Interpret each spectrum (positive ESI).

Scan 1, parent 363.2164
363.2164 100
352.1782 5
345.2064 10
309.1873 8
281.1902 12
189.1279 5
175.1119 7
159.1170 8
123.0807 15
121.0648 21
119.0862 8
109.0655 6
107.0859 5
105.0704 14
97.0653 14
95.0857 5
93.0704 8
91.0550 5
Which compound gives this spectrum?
Likely Hydrocortisone, CC12CCC(=O)C=C1CCC1C2C(O)CC2(C)C1CCC2(O)C(=O)CO or a close isomer (C21H30O5, [M+H]+). Class: Steroids and steroid derivatives. tR 364 s.
Structure candidates for C21H30O5 [M+H]+, most likely first: Hydrocortisone, CC12CCC(=O)C=C1CCC1C2C(O)CC2(C)C1CCC2(O)C(=O)CO 0.32 | 18-hydroxycorticosterone, CC12CCC(=O)C=C1CCC1C2C(O)CC2(CO)C(C(=O)CO)CCC12 0.11 | CC12CCC(=O)C=C1CCC1C2C(O)CC2(C)C(C(O)C(=O)O)CCC12 0.09 | CC12CCC(=O)C=C1CCC(C1CCC(O)(C(=O)CO)C1(C)C)C2C=O 0.08 | CC1CC2C3CCC4=CC(=O)CCC4(C)C3C(O)CC2(C)C1(O)C(=O)O 0.07 | not listed 0.33
Peak assignments: 91.0550 C7H7+ | 93.0704 C7H9+ | 95.0857 C7H11+ | 97.0653 C6H9O+ | 105.0704 C8H9+ | 107.0859 C8H11+ | 109.0655 C7H9O+ | 119.0862 C9H11+ | 121.0648 C8H9O+ | 123.0807 C8H11O+ | 159.1170 C12H15+ | 175.1119 C12H15O+ | 189.1279 C13H17O+ | 281.1902 C20H25O+ | 309.1873 C21H25O2+ | 345.2064 C21H29O4+ | 363.2164 precursor

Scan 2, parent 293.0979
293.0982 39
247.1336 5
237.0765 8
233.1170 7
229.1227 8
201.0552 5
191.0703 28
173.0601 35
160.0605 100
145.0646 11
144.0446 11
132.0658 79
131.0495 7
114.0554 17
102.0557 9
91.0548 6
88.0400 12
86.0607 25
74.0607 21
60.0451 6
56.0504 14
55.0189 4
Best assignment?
Tentatively EDTA, O=C(O)CN(CCN(CC(=O)O)CC(=O)O)CC(=O)O (C10H16N2O8, [M+H]+). Class: Carboxylic acids and derivatives. tR 365 s.
Structure candidates for C10H16N2O8 [M+H]+, most likely first: EDTA, O=C(O)CN(CCN(CC(=O)O)CC(=O)O)CC(=O)O 0.65 | O=CC(O)N(CCN(CC(=O)O)CC(=O)O)CC(=O)O 0.07 | O=COCN(CCN(COC=O)CC(=O)O)CC(=O)O 0.05 | CC(=O)ON(CCN(CC(=O)O)CC(=O)O)CC(=O)O 0.05 | not listed 0.18
Peak assignments: 55.0189 C3H3O+ | 56.0504 C3H6N+ | 60.0451 C2H6NO+ | 74.0607 C3H8NO+ | 86.0607 C4H8NO+ | 88.0400 C3H6NO2+ | 91.0548 C7H7+ | 102.0557 C4H8NO2+ | 114.0554 C5H8NO2+ | 131.0495 C9H7O+ | 132.0658 C5H10NO3+ | 144.0446 C9H6NO+ | 160.0605 C6H10NO4+ | 293.0982 precursor

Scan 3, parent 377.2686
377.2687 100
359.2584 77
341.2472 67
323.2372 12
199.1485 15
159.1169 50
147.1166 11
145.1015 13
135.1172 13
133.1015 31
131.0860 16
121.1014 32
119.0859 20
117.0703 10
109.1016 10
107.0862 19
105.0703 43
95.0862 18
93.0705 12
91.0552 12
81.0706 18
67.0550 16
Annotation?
C23H37O4+; most likely C23H36O4 as [M+H]+. No structure assigned. Class: Steroids and steroid derivatives. tR 368 s.
Structure candidates for C23H36O4 [M+H]+, most likely first: CC(CC(=O)O)C1CCC2C3CC(O)C4CC(=O)CCC4(C)C3CCC12C 0.12 | Nor-3k, 7a-COOH, CC(CC(=O)O)C1CCC2C3C(O)CC4CC(=O)CCC4(C)C3CCC12C 0.04 | CC(CC(=O)O)C1CCC2C3C=CC4CC(O)CCC4(C)C3CC(O)C12C 0.04 | not listed 0.80
Peak assignments: 67.0550 C5H7+ | 81.0706 C6H9+ | 91.0552 C7H7+ | 93.0705 C7H9+ | 95.0862 C7H11+ | 105.0703 C8H9+ | 107.0862 C8H11+ | 109.1016 C8H13+ | 117.0703 C9H9+ | 119.0859 C9H11+ | 121.1014 C9H13+ | 131.0860 C10H11+ | 133.1015 C10H13+ | 135.1172 C10H15+ | 145.1015 C11H13+ | 147.1166 C11H15+ | 159.1169 C12H15+ | 199.1485 C15H19+ | 323.2372 C23H31O+ | 359.2584 C23H35O3+ | 377.2687 precursor

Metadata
Species: Mus musculus domesticus
Acquired on: Q Exactive
Material: serum
Dataset: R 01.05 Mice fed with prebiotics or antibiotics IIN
